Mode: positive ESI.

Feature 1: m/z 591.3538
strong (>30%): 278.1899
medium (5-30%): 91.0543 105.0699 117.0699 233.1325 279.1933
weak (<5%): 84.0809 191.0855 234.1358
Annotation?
Low-mass fragments fit 117.0699 C9H9+, 105.0699 C8H9+, 91.0543 C7H7+. Elutes at 2.9 min.

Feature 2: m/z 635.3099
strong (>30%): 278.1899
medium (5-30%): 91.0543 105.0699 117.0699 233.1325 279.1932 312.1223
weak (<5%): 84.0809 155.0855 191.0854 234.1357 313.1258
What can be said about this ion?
Low-mass fragments fit 117.0699 C9H9+, 105.0699 C8H9+, 91.0543 C7H7+. Elutes at 2.9 min.

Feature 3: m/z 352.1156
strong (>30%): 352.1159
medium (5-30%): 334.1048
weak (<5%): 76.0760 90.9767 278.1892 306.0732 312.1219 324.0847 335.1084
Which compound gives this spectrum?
Ion C18H19NNaO5+, likely [M+Na]+ of C18H19NO5; structure open. Elutes at 3.0 min.
Peak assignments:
- 76.0760 C3H10NO+
- 306.0732 C16H13NNaO4+ (C2H6O lost)
- 324.0847 C16H15NNaO5+ (C2H4 lost)
- 334.1048 C18H17NNaO4+ (H2O lost)
- 352.1159 C18H19NNaO5+ precursor

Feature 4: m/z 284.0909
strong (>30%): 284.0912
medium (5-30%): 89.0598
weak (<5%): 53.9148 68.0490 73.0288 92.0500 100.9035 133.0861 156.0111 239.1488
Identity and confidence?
Low-mass fragments fit 92.0500 C6H6N+, 89.0598 C4H9O2+, 73.0288 C3H5O2+. Ranked ion formulas (unconfirmed): C8H18N3O6S+ 0.13. Elutes at 3.0 min.

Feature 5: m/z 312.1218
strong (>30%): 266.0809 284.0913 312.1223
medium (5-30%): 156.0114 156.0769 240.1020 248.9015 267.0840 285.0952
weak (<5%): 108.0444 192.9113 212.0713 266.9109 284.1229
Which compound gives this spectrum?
Ion C18H18NO4+, likely [M+H]+ of C18H17NO4; structure open. Elutes at 3.0 min.
Peak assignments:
- 108.0444 C6H6NO+
- 240.1020 C15H14NO2+ (C3H4O2 lost)
- 266.0809 C16H12NO3+ (C2H6O lost)
- 284.0913 C16H14NO4+ (C2H4 lost)
- 312.1223 C18H18NO4+ precursor

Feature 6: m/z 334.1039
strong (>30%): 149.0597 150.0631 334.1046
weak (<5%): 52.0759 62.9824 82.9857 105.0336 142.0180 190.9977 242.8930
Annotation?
Ion C18H17NNaO4+, likely [M+Na]+ of C18H17NO4; structure open. This ion alone may not settle the call. Elutes at 3.0 min.
Peak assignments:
- 105.0336 C7H5O+
- 149.0597 C9H9O2+
- 334.1046 C18H17NNaO4+ precursor

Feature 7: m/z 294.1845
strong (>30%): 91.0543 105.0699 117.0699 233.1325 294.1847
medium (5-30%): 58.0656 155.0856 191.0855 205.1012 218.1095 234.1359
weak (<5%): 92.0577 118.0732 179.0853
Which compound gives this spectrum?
Likely Amitriptylinoxide, C[N+](C)([O-])CCC=C1c2ccccc2CCc2ccccc21 (C20H23NO, [M+H]+). Class: Dibenzocycloheptenes. Elutes at 3.0 min.
Peak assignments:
- 58.0656 C3H8N+ dimethyliminium
- 91.0543 C7H7+ benzyl/tropylium
- 105.0699 C8H9+
- 117.0699 C9H9+
- 155.0856 C12H11+
- 191.0855 C15H11+
- 205.1012 C16H13+ (piece *C=C1c2ccccc2CCc2ccccc21)
- 233.1325 C18H17+ (piece *CCC=C1c2ccccc2CCc2ccccc21)
- 294.1847 C20H24NO+ precursor
Chance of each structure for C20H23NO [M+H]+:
- 0.83 Amitriptylinoxide, C[N+](C)([O-])CCC=C1c2ccccc2CCc2ccccc21
- 0.17 none of these

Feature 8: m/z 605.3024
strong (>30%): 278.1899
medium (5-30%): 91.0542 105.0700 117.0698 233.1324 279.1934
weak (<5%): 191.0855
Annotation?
Low-mass fragments fit 117.0698 C9H9+, 105.0700 C8H9+, 91.0542 C7H7+. Ranked ion formulas (unconfirmed): C36H46O6P+ 0.10. Elutes at 3.0 min.

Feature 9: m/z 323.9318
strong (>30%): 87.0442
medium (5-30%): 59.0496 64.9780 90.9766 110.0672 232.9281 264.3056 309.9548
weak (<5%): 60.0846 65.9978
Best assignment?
Likely inorganic or metal-containing ion. This scan alone may not settle the call. Elutes at 3.1 min.

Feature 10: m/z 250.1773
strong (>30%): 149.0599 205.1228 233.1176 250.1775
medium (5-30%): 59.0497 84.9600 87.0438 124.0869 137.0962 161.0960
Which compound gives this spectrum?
Ion formula C13H25NNaO2+; adduct and structure open. This ion alone may not settle the call. Much of the strong signal is not assigned to this ion. Elutes at 3.1 min.

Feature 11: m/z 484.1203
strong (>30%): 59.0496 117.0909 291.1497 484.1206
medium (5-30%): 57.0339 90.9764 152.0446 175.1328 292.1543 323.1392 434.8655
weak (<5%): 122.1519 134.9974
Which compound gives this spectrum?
Low-mass fragments fit 59.0496 C3H7O+, 57.0339 C3H5O+. Elutes at 3.1 min.

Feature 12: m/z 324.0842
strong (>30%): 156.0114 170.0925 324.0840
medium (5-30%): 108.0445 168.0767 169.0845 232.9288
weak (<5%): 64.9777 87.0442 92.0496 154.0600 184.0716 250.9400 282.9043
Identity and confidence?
Ion formula probably C16H15NNaO5+. This ion alone may not settle the call. Elutes at 3.2 min.

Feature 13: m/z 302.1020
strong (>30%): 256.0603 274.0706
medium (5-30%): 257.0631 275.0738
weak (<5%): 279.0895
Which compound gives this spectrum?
Ion formula probably C16H16NO5+. Elutes at 3.2 min.
Peak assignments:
- 256.0603 C14H10NO4+ (C2H6O lost)
- 274.0706 C14H12NO5+ (C2H4 lost)
Chance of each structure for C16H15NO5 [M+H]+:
- 0.07 CCOC(=O)c1cn2c(cc1=O)-c1cc(O)c(O)cc1CC2
- 0.07 CCOC(=O)c1cn2c3c(cc(OC)cc3c1=O)C(=O)CC2
- 0.86 none of these

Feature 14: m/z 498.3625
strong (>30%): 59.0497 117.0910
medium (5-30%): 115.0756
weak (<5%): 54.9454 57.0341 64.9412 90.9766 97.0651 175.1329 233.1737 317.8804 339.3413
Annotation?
Ion C24H52NO9+, likely [M+NH4]+ of C24H48O9; structure open. Class: Organooxygen compounds. Elutes at 3.2 min.
Peak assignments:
- 57.0341 C3H5O+
- 59.0497 C3H7O+
- 115.0756 C6H11O2+
- 117.0910 C6H13O2+
- 175.1329 C9H19O3+
- 233.1737 C12H25O4+

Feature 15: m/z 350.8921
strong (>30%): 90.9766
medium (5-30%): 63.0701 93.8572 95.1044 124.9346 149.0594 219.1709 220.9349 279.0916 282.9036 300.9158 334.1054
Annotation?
Likely inorganic or metal-containing ion. This scan alone may not settle the call. Elutes at 3.2 min.

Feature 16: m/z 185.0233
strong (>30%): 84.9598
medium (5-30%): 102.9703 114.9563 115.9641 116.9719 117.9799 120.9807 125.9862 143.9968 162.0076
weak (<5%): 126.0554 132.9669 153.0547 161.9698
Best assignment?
Likely inorganic or metal-containing ion. Elutes at 3.2 min.

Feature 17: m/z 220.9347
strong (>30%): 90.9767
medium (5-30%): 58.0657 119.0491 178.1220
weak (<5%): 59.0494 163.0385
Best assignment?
Likely inorganic or metal-containing ion. This scan alone may not settle the call. Elutes at 3.3 min.

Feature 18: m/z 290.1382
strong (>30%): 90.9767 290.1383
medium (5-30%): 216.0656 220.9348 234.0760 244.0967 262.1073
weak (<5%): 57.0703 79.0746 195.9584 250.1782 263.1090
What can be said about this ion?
Ion C16H20NO4+, likely [M+H]+ of C16H19NO4; structure open. Elutes at 3.3 min.

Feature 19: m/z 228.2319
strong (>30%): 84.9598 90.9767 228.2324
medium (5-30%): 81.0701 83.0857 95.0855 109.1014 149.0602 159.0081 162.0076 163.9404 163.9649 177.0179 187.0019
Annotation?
Ion formula probably C14H30NO+. This scan alone may not settle the call. Much of the strong signal is not assigned to this ion. Elutes at 3.3 min.

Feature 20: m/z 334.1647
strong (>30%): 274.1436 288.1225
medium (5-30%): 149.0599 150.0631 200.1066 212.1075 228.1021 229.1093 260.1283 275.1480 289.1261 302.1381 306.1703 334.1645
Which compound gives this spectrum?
Ion C18H24NO5+, likely [M+H]+ of C18H23NO5; structure open. Elutes at 3.3 min.
Peak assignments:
- 149.0599 C9H9O2+
- 200.1066 C13H14NO+
- 212.1075 C14H14NO+
- 228.1021 C14H14NO2+
- 260.1283 C15H18NO3+ (C3H6O2 lost)
- 274.1436 C16H20NO3+ (C2H4O2 lost)
- 288.1225 C16H18NO4+ (C2H6O lost)
- 302.1381 C17H20NO4+ (CH4O lost)
- 306.1703 C17H24NO4+ (CO lost)
- 334.1645 C18H24NO5+ precursor

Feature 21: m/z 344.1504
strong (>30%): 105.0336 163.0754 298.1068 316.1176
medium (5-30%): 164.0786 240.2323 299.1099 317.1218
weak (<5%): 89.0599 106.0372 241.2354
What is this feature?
Ion formula probably C19H22NO5+. Elutes at 3.3 min.
Peak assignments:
- 105.0336 C7H5O+
- 163.0754 C10H11O2+
- 298.1068 C17H16NO4+ (C2H6O lost)
- 316.1176 C17H18NO5+ (C2H4 lost)

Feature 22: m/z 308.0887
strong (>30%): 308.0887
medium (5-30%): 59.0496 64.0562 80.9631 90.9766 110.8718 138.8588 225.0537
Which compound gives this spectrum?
Ion formula C16H15NNaO4+; adduct and structure open. This ion alone may not settle the call. Elutes at 3.3 min.

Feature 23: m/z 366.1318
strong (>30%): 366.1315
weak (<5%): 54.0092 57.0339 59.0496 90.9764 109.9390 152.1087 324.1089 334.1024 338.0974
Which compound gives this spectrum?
Ion formula probably C19H21NNaO5+. Elutes at 3.3 min.
Peak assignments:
- 57.0339 C3H5O+
- 59.0496 C3H7O+
- 334.1024 C18H17NNaO4+ (CH4O lost)
- 338.0974 C17H17NNaO5+ (C2H4 lost)
- 366.1315 C19H21NNaO5+ precursor

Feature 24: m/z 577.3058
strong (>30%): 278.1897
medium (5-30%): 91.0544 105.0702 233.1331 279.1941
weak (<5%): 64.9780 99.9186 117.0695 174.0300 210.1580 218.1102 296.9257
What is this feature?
Low-mass fragments fit 105.0702 C8H9+, 91.0544 C7H7+. Elutes at 3.4 min.

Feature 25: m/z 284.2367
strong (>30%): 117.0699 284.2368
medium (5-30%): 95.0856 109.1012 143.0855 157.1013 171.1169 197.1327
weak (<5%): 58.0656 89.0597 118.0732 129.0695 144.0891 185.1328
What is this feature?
Ion C20H30N+, likely [M+H]+ of C20H29N; structure open. Elutes at 3.4 min.
Peak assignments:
- 58.0656 C3H8N+
- 95.0856 C7H11+
- 109.1012 C8H13+
- 117.0699 C9H9+
- 129.0695 C10H9+
- 143.0855 C11H11+
- 157.1013 C12H13+
- 171.1169 C13H15+
- 185.1328 C14H17+ (C6H13N lost)
- 197.1327 C15H17+ (C5H13N lost)
- 284.2368 C20H30N+ precursor
Chance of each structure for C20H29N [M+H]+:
- 0.28 CN(C)CCC=C1c2ccccc2CCC2CCCCC12
- 0.72 none of these

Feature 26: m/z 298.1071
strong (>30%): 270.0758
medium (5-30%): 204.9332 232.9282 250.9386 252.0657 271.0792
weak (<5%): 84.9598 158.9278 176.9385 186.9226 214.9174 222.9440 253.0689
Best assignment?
Ion C17H16NO4+, likely [M+H]+ of C17H15NO4; structure open. Elutes at 3.4 min.
Peak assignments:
- 252.0657 C15H10NO3+ (C2H6O lost)
- 270.0758 C15H12NO4+ (C2H4 lost)

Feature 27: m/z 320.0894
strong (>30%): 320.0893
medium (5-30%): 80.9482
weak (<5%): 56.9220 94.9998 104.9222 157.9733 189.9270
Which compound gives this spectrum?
Ion formula probably C17H15NNaO4+. This ion alone may not settle the call. Elutes at 3.4 min.

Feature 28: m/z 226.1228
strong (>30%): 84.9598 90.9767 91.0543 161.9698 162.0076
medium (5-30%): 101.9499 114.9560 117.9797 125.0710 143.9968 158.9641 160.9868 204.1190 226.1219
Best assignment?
Ion formula probably C15H16NO+. Much of the strong signal is not assigned to this ion. Elutes at 3.4 min.

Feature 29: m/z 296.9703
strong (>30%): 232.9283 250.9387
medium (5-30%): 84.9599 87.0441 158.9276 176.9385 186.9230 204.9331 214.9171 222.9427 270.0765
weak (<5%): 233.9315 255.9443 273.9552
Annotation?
Likely inorganic or metal-containing ion. Elutes at 3.5 min.

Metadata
Source: Homo sapiens
MS platform: Q Exactive
Extract: ethanol-water (9:1)
Method: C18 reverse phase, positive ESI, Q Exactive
Keywords: SEED, untargeted metabolomics, fecal
